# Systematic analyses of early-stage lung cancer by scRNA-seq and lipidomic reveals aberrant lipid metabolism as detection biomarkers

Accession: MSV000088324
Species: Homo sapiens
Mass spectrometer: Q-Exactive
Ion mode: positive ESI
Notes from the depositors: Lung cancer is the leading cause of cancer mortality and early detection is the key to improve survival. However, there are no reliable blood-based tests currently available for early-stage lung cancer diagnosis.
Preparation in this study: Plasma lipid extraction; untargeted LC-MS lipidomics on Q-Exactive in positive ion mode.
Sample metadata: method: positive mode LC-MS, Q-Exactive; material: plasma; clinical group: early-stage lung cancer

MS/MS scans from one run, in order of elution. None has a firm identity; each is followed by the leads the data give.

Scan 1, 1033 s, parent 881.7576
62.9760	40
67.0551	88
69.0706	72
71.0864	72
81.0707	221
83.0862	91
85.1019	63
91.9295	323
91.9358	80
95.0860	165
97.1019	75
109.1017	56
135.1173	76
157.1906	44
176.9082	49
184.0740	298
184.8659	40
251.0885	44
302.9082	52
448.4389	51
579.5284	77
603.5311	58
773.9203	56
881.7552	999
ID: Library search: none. Formula: undetermined. By mass alone: 135.1173 C10H15+, 109.1017 C8H13+, 97.1019 C7H13+, 95.0860 C7H11+, 85.1019 C6H13+, 83.0862 C6H11+, 81.0707 C6H9+, 71.0864 C5H11+, 69.0706 C5H9+, 67.0551 C5H7+.

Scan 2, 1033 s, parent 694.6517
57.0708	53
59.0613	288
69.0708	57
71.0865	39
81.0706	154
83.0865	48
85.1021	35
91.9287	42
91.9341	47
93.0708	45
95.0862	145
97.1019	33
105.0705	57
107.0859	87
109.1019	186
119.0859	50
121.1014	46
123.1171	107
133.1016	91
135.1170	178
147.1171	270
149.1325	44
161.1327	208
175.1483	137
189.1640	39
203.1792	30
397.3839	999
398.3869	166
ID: C47H84NO2+; most likely C47H80O2 as [M+NH4]+. No structure assigned. Class: Steroids and steroid derivatives. Confidence 0.99.
Candidates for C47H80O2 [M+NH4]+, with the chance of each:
  0.11 CCCCCCCCC=CCC=CCCCCC(=O)OC1CCC2(C)C(=CCC3C2CCC2(C)C(C(C)CCC(CC)C(C)C)CCC32)C1 (in silico)
  0.03 CCCCCCCCCC=CC=CCCCCCC(=O)OC1CCC2(C)C(=CCC3C2CCC2(C)C(C(C)CCC(C)C(C)C)CCC32)C1
  0.03 CCCCCC1CC1CC1CC1CCCCCCCC(=O)OC1CCC2(C)C(=CCC3C2CCC2(C)C(C(C)CCCC(C)C)CCC32)C1
  0.83 other
Fragment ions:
  57.0708: C4H9+
  69.0708: C5H9+
  81.0706: C6H9+
  83.0865: C6H11+
  93.0708: C7H9+
  95.0862: C7H11+
  105.0705: C8H9+
  107.0859: C8H11+
  109.1019: C8H13+
  119.0859: C9H11+
  121.1014: C9H13+
  123.1171: C9H15+
  133.1016: C10H13+
  135.1170: C10H15+
  147.1171: C11H15+
  149.1325: C11H17+
  161.1327: C12H17+
  175.1483: C13H19+
  397.3839: C29H49+

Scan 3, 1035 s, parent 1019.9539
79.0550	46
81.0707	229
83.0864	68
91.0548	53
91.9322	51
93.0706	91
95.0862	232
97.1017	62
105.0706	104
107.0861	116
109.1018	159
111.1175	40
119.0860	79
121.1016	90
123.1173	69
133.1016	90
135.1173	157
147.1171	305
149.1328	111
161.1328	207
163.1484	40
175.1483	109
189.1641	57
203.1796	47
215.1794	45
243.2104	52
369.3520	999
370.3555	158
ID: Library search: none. Formula: undetermined. By mass alone: 161.1328 C12H17+, 149.1328 C11H17+, 147.1171 C11H15+, 135.1173 C10H15+, 133.1016 C10H13+, 123.1173 C9H15+, 121.1016 C9H13+, 119.0860 C9H11+, 109.1018 C8H13+, 107.0861 C8H11+, 105.0706 C8H9+, 97.1017 C7H13+, 95.0862 C7H11+, 93.0706 C7H9+, 91.0548 C7H7+, 83.0864 C6H11+, 81.0707 C6H9+.

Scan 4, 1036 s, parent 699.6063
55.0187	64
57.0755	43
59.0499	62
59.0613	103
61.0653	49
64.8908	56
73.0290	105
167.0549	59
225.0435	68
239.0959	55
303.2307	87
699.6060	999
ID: Composition C47H80NaO2+; not identified further. This scan alone may not settle the call.

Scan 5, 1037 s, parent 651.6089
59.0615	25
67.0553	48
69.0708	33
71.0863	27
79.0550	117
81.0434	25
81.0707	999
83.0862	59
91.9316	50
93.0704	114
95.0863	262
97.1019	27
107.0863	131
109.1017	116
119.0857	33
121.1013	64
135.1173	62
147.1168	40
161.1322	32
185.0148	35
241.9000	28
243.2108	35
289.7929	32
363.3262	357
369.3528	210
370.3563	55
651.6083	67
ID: A weak lead: CE 18:1, C45H78O2, [M+H]+. Confidence 0.57.
Fragment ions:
  67.0553: C5H7+
  79.0550: C6H7+
  81.0707: C6H9+
  83.0862: C6H11+
  93.0704: C7H9+
  95.0863: C7H11+
  107.0863: C8H11+
  109.1017: C8H13+
  121.1013: C9H13+
  135.1173: C10H15+
  147.1168: C11H15+
  363.3262: C24H43O2+
  369.3528: C27H45+
  651.6083: C45H79O2+ (precursor)

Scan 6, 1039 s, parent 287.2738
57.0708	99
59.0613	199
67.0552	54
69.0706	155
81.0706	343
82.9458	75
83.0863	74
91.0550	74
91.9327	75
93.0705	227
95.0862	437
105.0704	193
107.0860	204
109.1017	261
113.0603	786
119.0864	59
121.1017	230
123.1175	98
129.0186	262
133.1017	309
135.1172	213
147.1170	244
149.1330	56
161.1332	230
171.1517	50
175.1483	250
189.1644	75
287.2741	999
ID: Composition C21H35+; not identified further. Confidence 0.99.
Fragment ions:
  57.0708: C4H9+
  67.0552: C5H7+
  69.0706: C5H9+
  81.0706: C6H9+
  83.0863: C6H11+
  91.0550: C7H7+
  93.0705: C7H9+
  95.0862: C7H11+
  105.0704: C8H9+
  107.0860: C8H11+
  109.1017: C8H13+
  119.0864: C9H11+
  121.1017: C9H13+
  123.1175: C9H15+
  133.1017: C10H13+
  135.1172: C10H15+
  147.1170: C11H15+
  149.1330: C11H17+
  161.1332: C12H17+
  175.1483: C13H19+
  189.1644: C14H21+
  287.2741: C21H35+ (precursor)

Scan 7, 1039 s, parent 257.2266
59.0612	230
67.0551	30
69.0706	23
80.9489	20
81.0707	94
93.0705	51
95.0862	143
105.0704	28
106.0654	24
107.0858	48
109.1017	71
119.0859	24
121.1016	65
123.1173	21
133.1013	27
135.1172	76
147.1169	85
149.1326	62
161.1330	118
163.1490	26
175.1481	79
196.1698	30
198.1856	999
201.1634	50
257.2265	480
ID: Composition C19H29+; not identified further. Much of the strong signal is not assigned to this ion.

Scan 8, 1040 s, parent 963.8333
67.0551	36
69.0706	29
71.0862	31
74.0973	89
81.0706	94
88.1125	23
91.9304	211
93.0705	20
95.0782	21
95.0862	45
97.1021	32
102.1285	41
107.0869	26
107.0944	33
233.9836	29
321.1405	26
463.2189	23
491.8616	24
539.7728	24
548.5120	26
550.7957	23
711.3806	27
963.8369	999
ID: Composition C61H112NaO6+; not identified further. Another ion of the same compound would help confirm this.

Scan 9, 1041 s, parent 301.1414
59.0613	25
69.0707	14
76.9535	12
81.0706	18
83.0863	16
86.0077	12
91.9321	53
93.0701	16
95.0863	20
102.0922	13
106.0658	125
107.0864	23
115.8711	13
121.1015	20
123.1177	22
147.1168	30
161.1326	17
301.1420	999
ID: Ion formula probably C16H22NaO4+. This scan alone may not settle the call.

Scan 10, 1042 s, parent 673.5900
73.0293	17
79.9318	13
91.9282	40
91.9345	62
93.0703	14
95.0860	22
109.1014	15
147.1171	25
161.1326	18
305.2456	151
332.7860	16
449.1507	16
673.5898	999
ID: C45H78NaO2+; most likely C45H78O2 as [M+Na]+. No structure assigned. Class: Steroids and steroid derivatives. Confidence 0.90.
Fragment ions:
  73.0293: C3H5O2+
  93.0703: C7H9+
  95.0860: C7H11+
  109.1014: C8H13+
  147.1171: C11H15+
  161.1326: C12H17+
  305.2456: C18H34NaO2+
  673.5898: C45H78NaO2+ (precursor)

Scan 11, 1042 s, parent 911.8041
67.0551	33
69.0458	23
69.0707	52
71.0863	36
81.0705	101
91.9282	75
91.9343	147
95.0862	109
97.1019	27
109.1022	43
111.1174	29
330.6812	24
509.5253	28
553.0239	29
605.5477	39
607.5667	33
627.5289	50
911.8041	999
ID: Composition C57H108NaO6+; not identified further. Class: Glycerolipids. Confidence 0.95.
Fragment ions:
  67.0551: C5H7+
  69.0707: C5H9+
  71.0863: C5H11+
  81.0705: C6H9+
  95.0862: C7H11+
  97.1019: C7H13+
  109.1022: C8H13+
  111.1174: C8H15+
  605.5477: C37H74NaO4+
  911.8041: C57H108NaO6+ (precursor)

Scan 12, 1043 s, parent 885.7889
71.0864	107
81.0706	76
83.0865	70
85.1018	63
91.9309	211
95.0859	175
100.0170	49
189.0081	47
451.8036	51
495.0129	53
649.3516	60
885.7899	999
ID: Composition C55H106NaO6+; not identified further. Class: Glycerolipids. Another ion of the same compound would help confirm this. Confidence 0.98.
Fragment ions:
  71.0864: C5H11+
  81.0706: C6H9+
  83.0865: C6H11+
  85.1018: C6H13+
  95.0859: C7H11+
  885.7899: C55H106NaO6+ (precursor)

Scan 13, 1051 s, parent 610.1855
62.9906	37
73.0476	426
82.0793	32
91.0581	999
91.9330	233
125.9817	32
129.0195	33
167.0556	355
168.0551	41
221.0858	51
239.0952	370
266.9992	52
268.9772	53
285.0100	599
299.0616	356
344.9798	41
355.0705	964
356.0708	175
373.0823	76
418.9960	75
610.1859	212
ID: Reads as siloxane background ion. Confidence 0.95.

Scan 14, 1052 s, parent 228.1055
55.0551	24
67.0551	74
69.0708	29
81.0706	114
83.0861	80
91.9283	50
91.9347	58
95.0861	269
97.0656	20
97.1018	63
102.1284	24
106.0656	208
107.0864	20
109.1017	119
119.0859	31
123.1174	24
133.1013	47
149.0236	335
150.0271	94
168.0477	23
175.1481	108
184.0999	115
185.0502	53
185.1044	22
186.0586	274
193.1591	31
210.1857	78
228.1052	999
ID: Ion formula probably C11H18NO2S+. The call may need more than this one scan. Confidence 0.78.
Fragment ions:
  55.0551: C4H7+
  67.0551: C5H7+
  69.0708: C5H9+
  81.0706: C6H9+
  83.0861: C6H11+
  95.0861: C7H11+
  97.0656: C6H9O+
  97.1018: C7H13+
  106.0656: C7H8N+
  107.0864: C8H11+
  109.1017: C8H13+
  119.0859: C9H11+
  123.1174: C9H15+
  133.1013: C10H13+
  168.0477: C8H10NOS+
  185.0502: C8H11NO2S+•
  186.0586: C8H12NO2S+
  228.1052: C11H18NO2S+ (precursor)

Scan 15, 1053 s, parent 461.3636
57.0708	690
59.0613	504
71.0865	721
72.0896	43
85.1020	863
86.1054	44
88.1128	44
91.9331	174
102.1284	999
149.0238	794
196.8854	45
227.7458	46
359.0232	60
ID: Composition C29H49O4+; not identified further. Class: Benzene and substituted derivatives. Confidence 1.00.
Fragment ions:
  57.0708: C4H9+
  71.0865: C5H11+
  85.1020: C6H13+
  149.0238: C8H5O3+

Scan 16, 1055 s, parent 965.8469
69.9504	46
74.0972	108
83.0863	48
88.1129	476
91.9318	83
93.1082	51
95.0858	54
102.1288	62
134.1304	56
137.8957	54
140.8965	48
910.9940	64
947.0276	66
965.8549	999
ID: Composition C61H114NaO6+; not identified further. Another ion of the same compound would help confirm this.

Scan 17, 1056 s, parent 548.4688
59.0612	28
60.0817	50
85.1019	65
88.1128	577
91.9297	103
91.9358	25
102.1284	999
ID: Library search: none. Candidate ion formulas, none certain: C34H62NO4+, score 0.71. By mass alone: 102.1284 C6H16N+, 88.1128 C5H14N+, 85.1019 C6H13+, 60.0817 C3H10N+.

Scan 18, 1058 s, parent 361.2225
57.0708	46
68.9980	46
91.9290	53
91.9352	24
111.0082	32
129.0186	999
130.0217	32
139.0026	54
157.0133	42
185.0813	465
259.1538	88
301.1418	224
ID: Likely Tributyl citrate, CCCCOC(=O)CC(O)(CC(=O)OCCCC)C(=O)OCCCC or a close isomer (C18H32O7, [M+H]+). Class: Carboxylic acids and derivatives. Confidence 0.89.
Candidates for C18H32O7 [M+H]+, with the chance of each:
  0.40 Tributyl citrate, CCCCOC(=O)CC(O)(CC(=O)OCCCC)C(=O)OCCCC
  0.05 tris(2-methylpropyl) 2-hydroxypropane-1,2,3-tricarboxylate, CC(C)COC(=O)CC(O)(CC(=O)OCC(C)C)C(=O)OCC(C)C
  0.55 other
Fragment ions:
  57.0708: C4H9+
  68.9980: C3HO2+
  129.0186: C5H5O4+
  157.0133: C6H5O5+
  185.0813: C9H13O4+
  259.1538: C13H23O5+

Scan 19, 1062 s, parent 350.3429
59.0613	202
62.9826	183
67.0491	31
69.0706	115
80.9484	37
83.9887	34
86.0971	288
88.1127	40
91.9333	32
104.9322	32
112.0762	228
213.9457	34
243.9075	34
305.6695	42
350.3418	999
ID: C23H44NO+; most likely C23H43NO as [M+H]+. No structure assigned. Class: Piperidines. Confidence 0.86.
Fragment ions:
  69.0706: C5H9+
  86.0971: C5H12N+
  88.1127: C5H14N+
  112.0762: C6H10NO+
  350.3418: C23H44NO+ (precursor)
